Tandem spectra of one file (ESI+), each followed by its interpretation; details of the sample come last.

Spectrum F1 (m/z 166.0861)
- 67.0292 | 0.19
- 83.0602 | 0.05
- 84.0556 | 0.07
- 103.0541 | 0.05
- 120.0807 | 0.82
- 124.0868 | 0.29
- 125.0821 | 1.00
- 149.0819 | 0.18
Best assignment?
[M+H]+ of C9H11NO2, probably Phenylalanine, NC(Cc1ccccc1)C(=O)O. Eluted at 587 s.

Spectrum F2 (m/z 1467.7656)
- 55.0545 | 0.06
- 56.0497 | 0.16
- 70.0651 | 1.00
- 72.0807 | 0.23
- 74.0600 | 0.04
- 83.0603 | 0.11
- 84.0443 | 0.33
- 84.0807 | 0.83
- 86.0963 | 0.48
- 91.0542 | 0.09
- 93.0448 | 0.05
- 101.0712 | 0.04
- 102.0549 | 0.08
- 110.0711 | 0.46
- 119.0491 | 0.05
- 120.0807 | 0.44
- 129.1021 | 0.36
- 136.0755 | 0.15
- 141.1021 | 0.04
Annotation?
Low-mass fragments fit 136.0755 C8H10NO+, 129.1021 C6H13N2O+, 120.0807 C8H10N+, 110.0711 C5H8N3+, 102.0549 C4H8NO2+, 93.0448 C5H5N2+, 91.0542 C7H7+, 86.0963 C5H12N+, 84.0807 C5H10N+, 84.0443 C4H6NO+, 83.0603 C4H7N2+, 72.0807 C4H10N+, 70.0651 C4H8N+, 56.0497 C3H6N+, 55.0545 C4H7+. Often a marker: 136.0755 (tyrosine immonium), 120.0807 (phenylalanine immonium), 110.0711 (histidine immonium); isomers are possible. No formula scored well. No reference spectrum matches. Eluted at 292 s.

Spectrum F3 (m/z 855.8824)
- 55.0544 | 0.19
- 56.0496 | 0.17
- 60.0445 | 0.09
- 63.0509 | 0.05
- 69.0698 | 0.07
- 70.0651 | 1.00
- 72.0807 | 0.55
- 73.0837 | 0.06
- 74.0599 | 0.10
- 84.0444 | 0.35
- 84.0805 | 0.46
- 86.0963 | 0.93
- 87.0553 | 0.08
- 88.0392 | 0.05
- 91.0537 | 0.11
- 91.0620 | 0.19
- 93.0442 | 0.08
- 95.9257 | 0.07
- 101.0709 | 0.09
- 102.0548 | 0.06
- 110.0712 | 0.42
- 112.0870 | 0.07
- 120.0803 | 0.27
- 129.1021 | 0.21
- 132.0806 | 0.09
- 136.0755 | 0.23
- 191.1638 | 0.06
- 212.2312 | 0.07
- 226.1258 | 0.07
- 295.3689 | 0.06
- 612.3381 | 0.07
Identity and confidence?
Low-mass fragments fit 136.0755 C8H10NO+, 132.0806 C9H10N+, 129.1021 C6H13N2O+, 120.0803 C8H10N+, 112.0870 C5H10N3+, 110.0712 C5H8N3+, 102.0548 C4H8NO2+, 101.0709 C4H9N2O+, 93.0442 C5H5N2+, 91.0537 C7H7+, 88.0392 C3H6NO2+, 87.0553 C3H7N2O+, 86.0963 C5H12N+, 84.0805 C5H10N+, 84.0444 C4H6NO+, 74.0599 C3H8NO+, 72.0807 C4H10N+, 70.0651 C4H8N+, 69.0698 C5H9+, 60.0445 C2H6NO+, 56.0496 C3H6N+, 55.0544 C4H7+. Often a marker: 136.0755 (tyrosine immonium), 120.0803 (phenylalanine immonium), 110.0712 (histidine immonium); isomers are possible. No formula scored well. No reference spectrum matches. Eluted at 310 s.

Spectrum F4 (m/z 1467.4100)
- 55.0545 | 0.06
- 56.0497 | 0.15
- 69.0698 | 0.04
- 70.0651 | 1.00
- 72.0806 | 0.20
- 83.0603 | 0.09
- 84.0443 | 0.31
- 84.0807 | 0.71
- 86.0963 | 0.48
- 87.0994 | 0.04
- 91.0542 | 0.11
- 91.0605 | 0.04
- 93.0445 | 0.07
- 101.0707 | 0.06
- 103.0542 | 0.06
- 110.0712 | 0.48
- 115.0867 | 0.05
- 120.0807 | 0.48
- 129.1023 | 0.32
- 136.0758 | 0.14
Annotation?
Low-mass fragments fit 136.0758 C8H10NO+, 129.1023 C6H13N2O+, 120.0807 C8H10N+, 110.0712 C5H8N3+, 103.0542 C8H7+, 101.0707 C4H9N2O+, 93.0445 C5H5N2+, 91.0542 C7H7+, 86.0963 C5H12N+, 84.0807 C5H10N+, 84.0443 C4H6NO+, 83.0603 C4H7N2+, 72.0806 C4H10N+, 70.0651 C4H8N+, 56.0497 C3H6N+, 55.0545 C4H7+. Often a marker: 120.0807 (phenylalanine immonium), 110.0712 (histidine immonium), 86.0963 (leucine or isoleucine immonium); isomers are possible. No formula scored well. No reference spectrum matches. Eluted at 295 s.

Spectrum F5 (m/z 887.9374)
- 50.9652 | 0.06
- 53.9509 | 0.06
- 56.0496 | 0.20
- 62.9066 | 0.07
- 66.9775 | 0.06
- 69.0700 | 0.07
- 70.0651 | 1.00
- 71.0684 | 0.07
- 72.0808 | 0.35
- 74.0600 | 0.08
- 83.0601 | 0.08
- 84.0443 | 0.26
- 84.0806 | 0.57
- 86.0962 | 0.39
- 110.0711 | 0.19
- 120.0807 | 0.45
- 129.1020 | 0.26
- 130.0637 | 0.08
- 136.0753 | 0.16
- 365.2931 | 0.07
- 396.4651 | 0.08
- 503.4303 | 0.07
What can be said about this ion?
Low-mass fragments fit 136.0753 C8H10NO+, 129.1020 C6H13N2O+, 120.0807 C8H10N+, 110.0711 C5H8N3+, 86.0962 C5H12N+, 84.0806 C5H10N+, 84.0443 C4H6NO+, 83.0601 C4H7N2+, 74.0600 C3H8NO+, 72.0808 C4H10N+, 70.0651 C4H8N+, 69.0700 C5H9+, 56.0496 C3H6N+. Often a marker: 136.0753 (tyrosine immonium), 120.0807 (phenylalanine immonium), 110.0711 (histidine immonium); isomers are possible. No formula scored well. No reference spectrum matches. Eluted at 324 s.

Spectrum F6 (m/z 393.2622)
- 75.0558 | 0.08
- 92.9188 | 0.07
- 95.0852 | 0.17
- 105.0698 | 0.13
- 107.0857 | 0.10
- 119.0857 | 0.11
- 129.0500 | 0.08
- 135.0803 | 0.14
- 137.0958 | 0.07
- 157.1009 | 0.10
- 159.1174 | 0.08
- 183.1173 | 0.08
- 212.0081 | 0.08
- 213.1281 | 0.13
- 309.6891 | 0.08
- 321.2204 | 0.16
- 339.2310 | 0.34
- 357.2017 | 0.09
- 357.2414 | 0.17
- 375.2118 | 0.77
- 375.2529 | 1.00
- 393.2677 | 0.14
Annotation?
Tentative composition C23H37O5+. Eluted at 328 s.
Fragment ions: 95.0852 C7H11+; 105.0698 C8H9+; 107.0857 C8H11+; 119.0857 C9H11+; 135.0803 C9H11O+; 137.0958 C9H13O+; 157.1009 C12H13+; 159.1174 C12H15+; 183.1173 C14H15+; 213.1281 C15H17O+; 321.2204 C23H29O+ loss of H8O4; 339.2310 C23H31O2+ loss of 3 H2O; 357.2414 C23H33O3+ loss of 2 H2O; 375.2529 C23H35O4+ loss of H2O; 393.2677 C23H37O5+ precursor

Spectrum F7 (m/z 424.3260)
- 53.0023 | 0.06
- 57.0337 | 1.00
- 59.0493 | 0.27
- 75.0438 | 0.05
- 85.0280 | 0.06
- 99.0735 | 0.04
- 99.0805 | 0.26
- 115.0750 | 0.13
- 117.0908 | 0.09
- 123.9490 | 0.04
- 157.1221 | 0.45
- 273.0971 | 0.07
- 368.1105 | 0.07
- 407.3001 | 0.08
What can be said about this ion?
Tentatively C=CCOCC(C)OCC(C)OCC(C)OCC(C)OCC(C)OCC(C)O (C21H42O7, [M+NH4]+). Eluted at 405 s.
Fragment ions: 53.0023 C3HO+; 57.0337 C3H5O+; 59.0493 C3H7O+; 75.0438 C3H7O2+; 85.0280 C4H5O2+; 99.0805 C6H11O+; 115.0750 C6H11O2+; 117.0908 C6H13O2+; 157.1221 C9H17O2+; 407.3001 C21H43O7+ loss of NH3
Ranked candidates for C21H42O7 [M+NH4]+: C=CCOCC(C)OCC(C)OCC(C)OCC(C)OCC(C)OCC(C)O: 0.59; C=CCOC(C)COC(C)COC(C)COC(C)COC(C)COC(C)CO (in silico): 0.03; not listed: 0.38

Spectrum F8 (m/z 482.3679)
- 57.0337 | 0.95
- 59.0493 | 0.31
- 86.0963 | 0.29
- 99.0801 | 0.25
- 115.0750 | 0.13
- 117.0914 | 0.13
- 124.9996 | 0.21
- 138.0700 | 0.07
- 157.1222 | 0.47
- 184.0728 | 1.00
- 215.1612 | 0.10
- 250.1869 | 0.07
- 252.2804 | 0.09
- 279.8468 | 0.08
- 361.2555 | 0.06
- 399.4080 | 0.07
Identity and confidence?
Low-mass fragments fit 157.1222 C9H17O2+, 115.0750 C6H11O2+, 99.0801 C6H11O+, 86.0963 C5H12N+, 59.0493 C3H7O+, 57.0337 C3H5O+. No formula scored well. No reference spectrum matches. Eluted at 425 s.

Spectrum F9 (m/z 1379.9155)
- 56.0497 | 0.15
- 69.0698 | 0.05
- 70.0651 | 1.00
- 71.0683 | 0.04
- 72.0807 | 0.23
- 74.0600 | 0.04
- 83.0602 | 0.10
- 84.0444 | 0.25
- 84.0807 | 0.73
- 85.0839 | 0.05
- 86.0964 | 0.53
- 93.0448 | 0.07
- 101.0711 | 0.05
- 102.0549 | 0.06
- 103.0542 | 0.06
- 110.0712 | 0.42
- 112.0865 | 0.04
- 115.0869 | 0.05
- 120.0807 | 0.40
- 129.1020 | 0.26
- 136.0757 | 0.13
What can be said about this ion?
Low-mass fragments fit 136.0757 C8H10NO+, 129.1020 C6H13N2O+, 120.0807 C8H10N+, 115.0869 C5H11N2O+, 110.0712 C5H8N3+, 103.0542 C8H7+, 102.0549 C4H8NO2+, 93.0448 C5H5N2+, 86.0964 C5H12N+, 84.0807 C5H10N+, 84.0444 C4H6NO+, 83.0602 C4H7N2+, 72.0807 C4H10N+, 70.0651 C4H8N+, 56.0497 C3H6N+. Often a marker: 120.0807 (phenylalanine immonium), 110.0712 (histidine immonium), 86.0964 (leucine or isoleucine immonium); isomers are possible. No formula scored well. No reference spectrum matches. Eluted at 294 s.

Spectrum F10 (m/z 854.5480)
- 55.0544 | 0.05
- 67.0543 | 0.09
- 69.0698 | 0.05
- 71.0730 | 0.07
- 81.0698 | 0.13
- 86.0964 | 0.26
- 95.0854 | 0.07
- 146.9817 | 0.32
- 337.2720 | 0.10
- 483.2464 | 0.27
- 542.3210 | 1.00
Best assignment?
Low-mass fragments fit 95.0854 C7H11+, 86.0964 C5H12N+, 81.0698 C6H9+, 67.0543 C5H7+, 55.0544 C4H7+. Often a marker: 86.0964 (leucine or isoleucine immonium); isomers are possible. No formula scored well. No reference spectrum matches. Eluted at 433 s.

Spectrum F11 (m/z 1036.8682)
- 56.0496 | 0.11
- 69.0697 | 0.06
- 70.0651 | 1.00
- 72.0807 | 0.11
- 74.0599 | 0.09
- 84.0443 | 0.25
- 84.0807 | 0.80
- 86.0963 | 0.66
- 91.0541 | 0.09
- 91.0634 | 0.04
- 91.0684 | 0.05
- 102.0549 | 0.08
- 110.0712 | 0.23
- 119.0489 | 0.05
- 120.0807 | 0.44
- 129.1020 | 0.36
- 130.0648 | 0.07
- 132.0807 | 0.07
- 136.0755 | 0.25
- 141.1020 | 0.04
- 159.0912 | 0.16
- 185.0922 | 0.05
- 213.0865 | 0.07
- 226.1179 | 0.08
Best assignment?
Low-mass fragments fit 159.0912 C10H11N2+, 136.0755 C8H10NO+, 132.0807 C9H10N+, 130.0648 C9H8N+, 129.1020 C6H13N2O+, 120.0807 C8H10N+, 110.0712 C5H8N3+, 102.0549 C4H8NO2+, 91.0541 C7H7+, 86.0963 C5H12N+, 84.0807 C5H10N+, 84.0443 C4H6NO+, 74.0599 C3H8NO+, 72.0807 C4H10N+, 70.0651 C4H8N+, 69.0697 C5H9+, 56.0496 C3H6N+. Often a marker: 159.0912 (tryptophan immonium), 136.0755 (tyrosine immonium), 120.0807 (phenylalanine immonium); isomers are possible. No formula scored well. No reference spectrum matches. Eluted at 300 s.

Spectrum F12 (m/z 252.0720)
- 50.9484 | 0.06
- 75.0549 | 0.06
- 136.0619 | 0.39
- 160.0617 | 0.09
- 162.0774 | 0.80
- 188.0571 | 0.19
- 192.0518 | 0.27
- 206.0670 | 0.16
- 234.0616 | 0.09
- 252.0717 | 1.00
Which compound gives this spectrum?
[M+H]+ of C9H9N5O4, probably 2-(9H-purin-6-ylamino)butanedioic acid, O=C(O)CC(Nc1ncnc2[nH]cnc12)C(=O)O. Class: Carboxylic acids and derivatives. Eluted at 128 s.
Fragment ions: 136.0619 C5H6N5+ protonated adenine; 160.0617 C7H6N5+ loss of C2H4O4; 162.0774 C7H8N5+ loss of C2H2O4; 188.0571 C8H6N5O+ loss of CH2O2 + H2O; 192.0518 C7H6N5O2+ from *C(Nc1ncnc2[nH]cnc12)C(=O)O; 206.0670 C8H8N5O2+ loss of CH2O2; 234.0616 C9H8N5O3+ loss of H2O; 252.0717 C9H10N5O4+ precursor
Ranked candidates for C9H9N5O4 [M+H]+: 2-(9H-purin-6-ylamino)butanedioic acid, O=C(O)CC(Nc1ncnc2[nH]cnc12)C(=O)O: 0.70; not listed: 0.30

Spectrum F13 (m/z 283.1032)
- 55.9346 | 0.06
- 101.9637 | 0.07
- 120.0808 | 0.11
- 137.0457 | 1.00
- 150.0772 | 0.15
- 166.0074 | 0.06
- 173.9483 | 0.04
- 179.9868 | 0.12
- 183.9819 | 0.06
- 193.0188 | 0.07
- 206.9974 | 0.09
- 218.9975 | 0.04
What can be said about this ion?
Tentative composition C11H15N4O5+. Eluted at 84 s.
Fragment ions: 120.0808 C8H10N+; 137.0457 C5H5N4O+
Ranked candidates for C11H14N4O5 [M+H]+: 2'-O-Methylinosine, COC1C(O)C(CO)OC1n1cnc2c(O)ncnc21: 0.13; CC1(O)C(O)C(CO)OC1n1cnc2c(=O)[nH]cnc21: 0.05; 3'-O-Methylinosine, COC1C(CO)OC(n2cnc3c(=O)[nH]cnc32)C1O: 0.04; not listed: 0.78

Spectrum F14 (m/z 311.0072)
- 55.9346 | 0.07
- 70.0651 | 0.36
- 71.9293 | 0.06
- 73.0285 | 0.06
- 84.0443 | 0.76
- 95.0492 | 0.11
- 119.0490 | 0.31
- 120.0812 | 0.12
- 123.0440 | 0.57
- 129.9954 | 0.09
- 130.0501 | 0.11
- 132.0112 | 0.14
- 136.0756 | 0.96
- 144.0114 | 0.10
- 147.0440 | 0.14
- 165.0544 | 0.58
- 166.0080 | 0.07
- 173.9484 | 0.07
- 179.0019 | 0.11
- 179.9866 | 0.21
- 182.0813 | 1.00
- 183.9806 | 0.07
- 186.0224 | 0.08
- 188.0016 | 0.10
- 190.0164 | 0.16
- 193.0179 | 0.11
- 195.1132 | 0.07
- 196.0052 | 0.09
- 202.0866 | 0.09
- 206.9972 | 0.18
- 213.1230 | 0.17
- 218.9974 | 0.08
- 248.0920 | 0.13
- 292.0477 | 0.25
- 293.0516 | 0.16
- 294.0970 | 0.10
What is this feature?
Low-mass fragments fit 123.0440 C7H7O2+, 95.0492 C6H7O+, 84.0443 C4H6NO+, 73.0285 C3H5O2+, 70.0651 C4H8N+. Often a marker: 84.0443 (glutamate or glutamine fragment), 70.0651 (proline immonium); isomers are possible. No formula scored well. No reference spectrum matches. Eluted at 86 s.

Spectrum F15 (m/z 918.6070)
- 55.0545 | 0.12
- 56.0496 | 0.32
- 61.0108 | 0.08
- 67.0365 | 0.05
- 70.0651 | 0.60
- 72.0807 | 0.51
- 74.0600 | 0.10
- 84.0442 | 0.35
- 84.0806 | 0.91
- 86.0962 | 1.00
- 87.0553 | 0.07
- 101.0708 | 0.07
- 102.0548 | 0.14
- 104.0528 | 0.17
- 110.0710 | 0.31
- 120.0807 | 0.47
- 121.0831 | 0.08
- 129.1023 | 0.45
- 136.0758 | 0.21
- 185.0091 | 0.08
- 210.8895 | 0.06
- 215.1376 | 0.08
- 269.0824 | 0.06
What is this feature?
Low-mass fragments fit 136.0758 C8H10NO+, 129.1023 C6H13N2O+, 120.0807 C8H10N+, 110.0710 C5H8N3+, 102.0548 C4H8NO2+, 101.0708 C4H9N2O+, 87.0553 C3H7N2O+, 86.0962 C5H12N+, 84.0806 C5H10N+, 84.0442 C4H6NO+, 74.0600 C3H8NO+, 72.0807 C4H10N+, 70.0651 C4H8N+, 56.0496 C3H6N+, 55.0545 C4H7+. Often a marker: 136.0758 (tyrosine immonium), 120.0807 (phenylalanine immonium), 110.0710 (histidine immonium); isomers are possible. No formula scored well. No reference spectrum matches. Eluted at 320 s.

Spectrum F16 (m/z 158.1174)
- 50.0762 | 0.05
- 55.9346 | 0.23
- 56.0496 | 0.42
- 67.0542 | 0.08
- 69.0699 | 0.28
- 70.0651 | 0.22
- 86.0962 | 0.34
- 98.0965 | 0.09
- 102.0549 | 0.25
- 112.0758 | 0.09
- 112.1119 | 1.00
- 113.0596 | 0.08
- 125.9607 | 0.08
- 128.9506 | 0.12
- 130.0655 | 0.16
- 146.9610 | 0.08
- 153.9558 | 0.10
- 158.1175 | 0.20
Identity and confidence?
C8H16NO2+; most likely C8H15NO2 as [M+H]+. No structure assigned. Eluted at 282 s.
Fragment ions: 56.0496 C3H6N+; 67.0542 C5H7+ loss of C3H9NO2; 69.0699 C5H9+ loss of C3H7NO2; 70.0651 C4H8N+ loss of C4H8O2; 86.0962 C5H12N+ loss of C3H4O2; 98.0965 C6H12N+ loss of C2H4O2; 102.0549 C4H8NO2+ loss of C4H8; 112.0758 C6H10NO+ loss of C2H6O; 112.1119 C7H14N+ loss of CH2O2; 113.0596 C6H9O2+ loss of C2H7N; 158.1175 C8H16NO2+ precursor

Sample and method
Organism: Mus musculus
Mass spectrometer: Q Exactive
Sample metadata: extract: 70% methanol; genotype: Baat knockout; material: jejunum
Title: BAAT knockout mouse metabolome
